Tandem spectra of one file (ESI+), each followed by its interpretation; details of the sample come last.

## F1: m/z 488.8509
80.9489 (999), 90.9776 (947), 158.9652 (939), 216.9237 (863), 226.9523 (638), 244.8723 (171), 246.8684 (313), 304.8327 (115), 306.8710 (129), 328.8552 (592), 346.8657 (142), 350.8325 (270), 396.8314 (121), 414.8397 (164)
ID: Likely inorganic or metal-containing ion. It comes off at 1.1 min. Collision energy 30.

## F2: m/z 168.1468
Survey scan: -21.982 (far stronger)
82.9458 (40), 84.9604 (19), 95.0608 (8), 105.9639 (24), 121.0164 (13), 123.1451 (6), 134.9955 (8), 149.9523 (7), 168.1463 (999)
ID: The ion is C7H19N3Na+. This ion alone may not settle the call. It comes off at 1.1 min. Collision energy 30.

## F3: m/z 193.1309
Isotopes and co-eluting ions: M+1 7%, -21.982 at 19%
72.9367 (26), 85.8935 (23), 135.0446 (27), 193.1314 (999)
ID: Best ion formula, uncertain: C9H18N2NaO+. This ion alone may not settle the call. It comes off at 1.1 min. Collision energy 30.

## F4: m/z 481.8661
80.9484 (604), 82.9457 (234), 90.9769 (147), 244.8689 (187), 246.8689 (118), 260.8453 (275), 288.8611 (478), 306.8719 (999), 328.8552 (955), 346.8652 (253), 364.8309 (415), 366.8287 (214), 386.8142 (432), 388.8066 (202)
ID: Likely inorganic or metal-containing ion. It comes off at 1.1 min. Collision energy 30.

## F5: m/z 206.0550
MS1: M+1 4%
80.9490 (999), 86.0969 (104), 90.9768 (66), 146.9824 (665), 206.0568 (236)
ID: The ion is C5H14NNaO4P+. It comes off at 1.1 min. Collision energy 30.

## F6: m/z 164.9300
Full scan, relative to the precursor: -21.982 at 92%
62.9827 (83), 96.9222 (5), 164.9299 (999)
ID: Likely inorganic or metal-containing ion. This scan alone may not settle the call. It comes off at 1.1 min. Collision energy 30.

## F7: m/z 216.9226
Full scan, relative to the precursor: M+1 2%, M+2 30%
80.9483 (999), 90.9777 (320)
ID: Likely salt cluster ion: C2O2ClF3Na3+. It comes off at 1.1 min. Collision energy 30.

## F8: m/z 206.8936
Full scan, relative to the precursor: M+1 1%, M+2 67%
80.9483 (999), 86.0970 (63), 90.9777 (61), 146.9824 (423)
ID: Likely inorganic or metal-containing ion. It comes off at 1.1 min. Collision energy 30.

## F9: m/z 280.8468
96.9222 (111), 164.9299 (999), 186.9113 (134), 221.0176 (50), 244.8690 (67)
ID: Likely inorganic or metal-containing ion. It comes off at 1.1 min. Collision energy 30.

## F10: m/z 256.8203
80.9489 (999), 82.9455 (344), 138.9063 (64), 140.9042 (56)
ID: Likely inorganic or metal-containing ion. It comes off at 1.2 min. Collision energy 30.

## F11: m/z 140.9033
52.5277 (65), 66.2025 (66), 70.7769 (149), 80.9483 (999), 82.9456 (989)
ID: The ion is CHCl3Na+. Much of the strong signal is not assigned to this ion. It comes off at 1.2 min. Collision energy 30.

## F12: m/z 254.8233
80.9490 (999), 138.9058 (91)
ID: Likely salt cluster ion: Cl4Na5+. It comes off at 1.2 min. Collision energy 30.

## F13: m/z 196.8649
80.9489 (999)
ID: Likely salt cluster ion: Cl3Na4+. It comes off at 1.2 min. Collision energy 30.

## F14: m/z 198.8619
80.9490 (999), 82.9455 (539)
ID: Likely inorganic or metal-containing ion. It comes off at 1.2 min. Collision energy 30.

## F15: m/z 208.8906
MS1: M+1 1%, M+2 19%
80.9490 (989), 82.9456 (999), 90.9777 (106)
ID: Likely inorganic or metal-containing ion. It comes off at 1.2 min. Collision energy 30.

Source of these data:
Source: Homo sapiens
MS platform: Agilent 6545 QTOF
Genotype: control (empty vector)
Material: breast cancer cells
Extract: 80% methanol
Strain: MDA-MB-231
This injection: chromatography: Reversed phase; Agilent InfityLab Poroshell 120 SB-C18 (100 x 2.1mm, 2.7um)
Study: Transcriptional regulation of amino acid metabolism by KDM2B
